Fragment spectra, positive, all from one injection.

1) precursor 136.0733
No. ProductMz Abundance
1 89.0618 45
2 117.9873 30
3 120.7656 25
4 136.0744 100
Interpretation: Best ion formula, uncertain: C6H11NNaO+. A better scan would help confirm this. Some main peaks are unassigned, so the spectrum may be mixed. Elutes at 6.6 min.

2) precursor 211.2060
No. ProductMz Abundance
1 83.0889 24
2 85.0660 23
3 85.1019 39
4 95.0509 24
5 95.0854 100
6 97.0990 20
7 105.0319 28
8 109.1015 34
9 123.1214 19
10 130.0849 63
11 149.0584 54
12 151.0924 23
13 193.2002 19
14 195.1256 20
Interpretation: Best ion formula, uncertain: C14H27O+. Some main peaks are unassigned, so the spectrum may be mixed. Elutes at 7.1 min.

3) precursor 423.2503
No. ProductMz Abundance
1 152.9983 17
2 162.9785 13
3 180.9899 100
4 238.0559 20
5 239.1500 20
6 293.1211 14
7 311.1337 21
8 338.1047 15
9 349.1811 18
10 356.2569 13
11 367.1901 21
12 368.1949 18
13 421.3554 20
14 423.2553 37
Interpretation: Likely formula C20H39O7P ([M+H]+, ion C20H40O7P+). Elutes at 7.0 min.

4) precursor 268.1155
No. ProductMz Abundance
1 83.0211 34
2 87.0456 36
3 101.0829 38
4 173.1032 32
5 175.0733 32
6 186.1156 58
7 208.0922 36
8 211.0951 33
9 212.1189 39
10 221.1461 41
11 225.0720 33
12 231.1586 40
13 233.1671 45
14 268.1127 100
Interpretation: Small ions: 87.0456 C4H7O2+. Elutes at 7.1 min.

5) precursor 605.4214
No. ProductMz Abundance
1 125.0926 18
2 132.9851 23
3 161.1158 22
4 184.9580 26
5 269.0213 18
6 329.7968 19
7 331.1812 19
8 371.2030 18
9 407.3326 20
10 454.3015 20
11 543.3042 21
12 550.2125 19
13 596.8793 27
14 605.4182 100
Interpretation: Best ion formula, uncertain: C30H62NaO10+. This ion alone may not settle the call. Elutes at 6.6 min.

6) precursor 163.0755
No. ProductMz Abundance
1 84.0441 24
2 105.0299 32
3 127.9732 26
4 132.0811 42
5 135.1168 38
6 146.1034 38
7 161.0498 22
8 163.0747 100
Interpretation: Best ion formula, uncertain: C10H11O2+. A better scan would help confirm this. Some main peaks are unassigned, so the spectrum may be mixed. Elutes at 7.1 min.

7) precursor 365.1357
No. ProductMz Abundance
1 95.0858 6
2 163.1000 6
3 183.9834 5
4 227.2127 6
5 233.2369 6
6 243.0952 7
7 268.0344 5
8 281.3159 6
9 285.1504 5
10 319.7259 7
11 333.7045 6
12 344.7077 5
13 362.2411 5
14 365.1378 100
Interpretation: Best ion formula, uncertain: C20H22NaO5+. This ion alone may not settle the call. Elutes at 6.7 min.

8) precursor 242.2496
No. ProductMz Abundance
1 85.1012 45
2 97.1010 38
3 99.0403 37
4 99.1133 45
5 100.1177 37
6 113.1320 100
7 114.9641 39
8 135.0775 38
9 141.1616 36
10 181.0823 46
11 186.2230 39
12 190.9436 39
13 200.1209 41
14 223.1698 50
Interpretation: Best ion formula, uncertain: C15H32NO+. A better scan would help confirm this. Some main peaks are unassigned, so the spectrum may be mixed. Elutes at 7.1 min.

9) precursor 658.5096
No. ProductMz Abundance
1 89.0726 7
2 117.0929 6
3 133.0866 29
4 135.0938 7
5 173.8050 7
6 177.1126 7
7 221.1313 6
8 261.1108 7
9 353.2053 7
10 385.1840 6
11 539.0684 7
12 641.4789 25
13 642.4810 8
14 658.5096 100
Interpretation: Best ion formula, uncertain: C33H72NO11+. Elutes at 6.7 min.

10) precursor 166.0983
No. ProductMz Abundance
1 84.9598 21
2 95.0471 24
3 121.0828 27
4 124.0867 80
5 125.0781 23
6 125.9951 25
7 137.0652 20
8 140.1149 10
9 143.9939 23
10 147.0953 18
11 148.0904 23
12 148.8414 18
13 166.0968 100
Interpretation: Best ion formula, uncertain: C8H12N3O+. A better scan would help confirm this. Elutes at 7.2 min.

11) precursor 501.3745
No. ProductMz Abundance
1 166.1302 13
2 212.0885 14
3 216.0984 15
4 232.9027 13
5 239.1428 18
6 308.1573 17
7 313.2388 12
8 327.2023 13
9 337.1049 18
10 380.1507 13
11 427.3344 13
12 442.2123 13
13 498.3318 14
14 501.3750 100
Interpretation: Best ion formula, uncertain: C26H54NaO7+. This ion alone may not settle the call. Some main peaks are unassigned, so the spectrum may be mixed. Elutes at 7.0 min.

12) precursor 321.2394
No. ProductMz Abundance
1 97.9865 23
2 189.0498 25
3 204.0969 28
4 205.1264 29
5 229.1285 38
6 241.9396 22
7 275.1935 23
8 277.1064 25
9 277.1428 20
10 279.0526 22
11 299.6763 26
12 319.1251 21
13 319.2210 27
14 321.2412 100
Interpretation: The ion is C18H34NaO3+. This ion alone may not settle the call. Some main peaks are unassigned, so the spectrum may be mixed. Elutes at 6.9 min.

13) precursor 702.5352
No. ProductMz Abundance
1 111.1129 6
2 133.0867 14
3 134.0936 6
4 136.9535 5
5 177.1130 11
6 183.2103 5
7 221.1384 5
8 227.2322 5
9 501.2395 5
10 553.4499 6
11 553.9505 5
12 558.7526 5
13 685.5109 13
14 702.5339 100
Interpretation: Best ion formula, uncertain: C35H76NO12+. A better scan would help confirm this. Elutes at 6.7 min.

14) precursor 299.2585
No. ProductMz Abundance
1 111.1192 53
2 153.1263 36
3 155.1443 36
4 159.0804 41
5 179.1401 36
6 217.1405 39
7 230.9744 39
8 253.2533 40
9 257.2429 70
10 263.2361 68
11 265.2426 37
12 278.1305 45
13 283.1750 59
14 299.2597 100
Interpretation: Best ion formula, uncertain: C18H35O3+. Some main peaks are unassigned, so the spectrum may be mixed. Elutes at 6.8 min.

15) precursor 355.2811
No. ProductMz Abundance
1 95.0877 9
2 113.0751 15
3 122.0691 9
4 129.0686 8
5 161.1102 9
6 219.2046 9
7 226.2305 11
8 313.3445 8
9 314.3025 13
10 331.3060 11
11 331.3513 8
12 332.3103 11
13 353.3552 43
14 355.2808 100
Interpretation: Best ion formula, uncertain: C19H40NaO4+. This ion alone may not settle the call. Elutes at 6.9 min.

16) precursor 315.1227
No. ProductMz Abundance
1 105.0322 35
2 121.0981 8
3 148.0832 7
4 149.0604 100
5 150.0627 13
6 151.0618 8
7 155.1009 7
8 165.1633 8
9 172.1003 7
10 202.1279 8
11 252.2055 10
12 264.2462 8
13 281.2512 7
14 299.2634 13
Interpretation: Likely Diethylene glycol dibenzoate, O=C(OCCOCCOC(=O)c1ccccc1)c1ccccc1 (C18H18O5, [M+H]+). Estimated probability 0.80. Elutes at 6.9 min.
Peaks: 105.0322 C7H5O+ benzoyl; 149.0604 C9H9O2+; 151.0618 C5H11O5+
Ranked candidates for C18H18O5 [M+H]+: Diethylene glycol dibenzoate, O=C(OCCOCCOC(=O)c1ccccc1)c1ccccc1 80%; none of these 20%

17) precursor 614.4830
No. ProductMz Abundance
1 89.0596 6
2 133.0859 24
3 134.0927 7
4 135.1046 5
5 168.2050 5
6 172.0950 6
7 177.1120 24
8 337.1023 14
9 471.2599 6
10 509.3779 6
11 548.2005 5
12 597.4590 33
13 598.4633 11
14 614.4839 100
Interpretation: Best ion formula, uncertain: C31H68NO10+. Elutes at 6.7 min.

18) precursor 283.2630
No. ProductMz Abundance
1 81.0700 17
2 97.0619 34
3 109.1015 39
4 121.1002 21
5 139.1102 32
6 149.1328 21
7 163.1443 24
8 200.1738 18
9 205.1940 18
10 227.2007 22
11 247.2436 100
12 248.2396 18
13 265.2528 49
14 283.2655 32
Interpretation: The ion is C18H35O2+. Elutes at 6.6 min.

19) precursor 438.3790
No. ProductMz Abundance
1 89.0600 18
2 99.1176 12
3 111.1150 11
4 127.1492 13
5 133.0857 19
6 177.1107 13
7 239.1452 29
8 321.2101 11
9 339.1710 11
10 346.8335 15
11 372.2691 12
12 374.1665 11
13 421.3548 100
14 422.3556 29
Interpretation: Best ion formula, uncertain: C23H52NO6+. This ion alone may not settle the call. Elutes at 6.8 min.

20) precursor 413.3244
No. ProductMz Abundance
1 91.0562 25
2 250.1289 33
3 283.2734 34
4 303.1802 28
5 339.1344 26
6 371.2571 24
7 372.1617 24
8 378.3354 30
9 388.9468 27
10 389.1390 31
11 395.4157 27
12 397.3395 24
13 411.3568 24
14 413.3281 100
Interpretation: Best ion formula, uncertain: C22H46NaO5+. This ion alone may not settle the call. Some main peaks are unassigned, so the spectrum may be mixed. Elutes at 7.1 min.

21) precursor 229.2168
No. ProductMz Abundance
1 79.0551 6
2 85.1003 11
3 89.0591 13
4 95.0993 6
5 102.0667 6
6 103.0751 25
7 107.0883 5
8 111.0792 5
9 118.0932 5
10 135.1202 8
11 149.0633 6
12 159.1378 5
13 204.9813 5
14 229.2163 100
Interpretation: The ion is C14H29O2+. Elutes at 7.1 min.

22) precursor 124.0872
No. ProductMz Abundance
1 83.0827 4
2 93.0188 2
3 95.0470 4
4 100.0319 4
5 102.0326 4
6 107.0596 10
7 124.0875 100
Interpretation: Likely formula C6H9N3 ([M+H]+, ion C6H10N3+). Estimated probability 0.83. Elutes at 7.0 min.
Peaks: 107.0596 C6H7N2+; 124.0875 C6H10N3+ (precursor)
Ranked candidates for C6H9N3 [M+H]+: benzene-1,2,4-triamine, Nc1ccc(N)c(N)c1 34%; benzene-1,3,5-triamine, Nc1cc(N)cc(N)c1 20%; 3-(1,3-dihydroimidazol-2-ylidene)prop-1-en-1-amine, NC=CC=C1NC=CN1 4%; none of these 42%

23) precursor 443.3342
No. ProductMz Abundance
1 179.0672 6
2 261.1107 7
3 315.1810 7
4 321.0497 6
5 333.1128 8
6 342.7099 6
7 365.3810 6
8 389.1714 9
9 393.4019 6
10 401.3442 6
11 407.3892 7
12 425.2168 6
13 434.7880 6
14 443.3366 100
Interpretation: The ion is C23H48NaO6+. This ion alone may not settle the call. Elutes at 6.9 min.

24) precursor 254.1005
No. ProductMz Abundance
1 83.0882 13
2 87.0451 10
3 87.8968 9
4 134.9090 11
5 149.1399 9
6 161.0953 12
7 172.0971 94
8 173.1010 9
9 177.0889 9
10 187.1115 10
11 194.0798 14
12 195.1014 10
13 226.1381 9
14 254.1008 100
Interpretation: Formula candidates: C12H16NO5+, score 0.12. Precursor loses C2H4O2 to 194.0798. Small ions: 149.1399 C5H17N4O+, 87.0451 C4H7O2+. Elutes at 7.2 min.

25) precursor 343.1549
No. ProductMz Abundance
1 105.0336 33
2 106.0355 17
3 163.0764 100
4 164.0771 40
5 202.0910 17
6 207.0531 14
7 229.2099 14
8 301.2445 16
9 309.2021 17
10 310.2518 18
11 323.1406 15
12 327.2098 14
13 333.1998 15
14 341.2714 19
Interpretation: Likely Di(propylene glycol) dibenzoate, CC(COCC(C)OC(=O)c1ccccc1)OC(=O)c1ccccc1 or a close isomer (C20H22O5, [M+H]+). Some main peaks are unassigned, so the spectrum may be mixed. Elutes at 7.1 min.

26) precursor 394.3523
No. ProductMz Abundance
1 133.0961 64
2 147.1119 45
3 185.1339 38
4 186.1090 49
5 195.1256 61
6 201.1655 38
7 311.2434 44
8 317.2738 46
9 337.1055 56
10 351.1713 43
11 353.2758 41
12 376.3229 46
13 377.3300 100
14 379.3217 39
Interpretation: Best ion formula, uncertain: C21H48NO5+. A better scan would help confirm this. Some main peaks are unassigned, so the spectrum may be mixed. Elutes at 6.9 min.

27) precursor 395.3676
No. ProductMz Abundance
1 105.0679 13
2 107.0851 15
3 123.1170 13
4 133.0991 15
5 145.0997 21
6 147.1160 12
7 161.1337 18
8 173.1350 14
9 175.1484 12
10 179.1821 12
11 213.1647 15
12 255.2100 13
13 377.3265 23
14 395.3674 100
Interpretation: Best ion formula, uncertain: C29H47+. A better scan would help confirm this. Elutes at 7.2 min.

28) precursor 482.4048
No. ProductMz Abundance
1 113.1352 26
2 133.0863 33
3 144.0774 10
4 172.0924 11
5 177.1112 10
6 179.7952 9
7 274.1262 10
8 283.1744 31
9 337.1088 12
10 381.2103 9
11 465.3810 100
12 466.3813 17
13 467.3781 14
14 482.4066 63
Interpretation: Likely formula C25H52O7 ([M+NH4]+, ion C25H56NO7+). A better scan would help confirm this. Estimated probability 0.82. Elutes at 6.8 min.
Peaks: 283.1744 C12H27O7+; 465.3810 C25H53O7+; 482.4066 C25H56NO7+ (precursor)
Ranked candidates for C25H52O7 [M+NH4]+: CCCCCCCCCCCCCOCCOCCOCCOCCOCCOCCO 27%; CC(C)CCCCCCCCCCOCCOCCOCCOCCOCCOCCO 12%; none of these 61%

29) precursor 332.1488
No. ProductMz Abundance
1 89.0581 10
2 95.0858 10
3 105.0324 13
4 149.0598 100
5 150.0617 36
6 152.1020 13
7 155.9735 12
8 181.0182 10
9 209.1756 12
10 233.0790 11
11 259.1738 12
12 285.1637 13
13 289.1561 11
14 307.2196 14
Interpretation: Best ion formula, uncertain: C18H22NO5+. A better scan would help confirm this. Some main peaks are unassigned, so the spectrum may be mixed. Elutes at 7.1 min.

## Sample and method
Organism: Homo sapiens
Acquired on: maXis (Bruker Daltonics maXis series)
Preparation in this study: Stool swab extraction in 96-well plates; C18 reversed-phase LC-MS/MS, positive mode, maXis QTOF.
Material: human stool
Title: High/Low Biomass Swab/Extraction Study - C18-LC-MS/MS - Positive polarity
Tags: HighBiomass, LowBiomass
MassIVE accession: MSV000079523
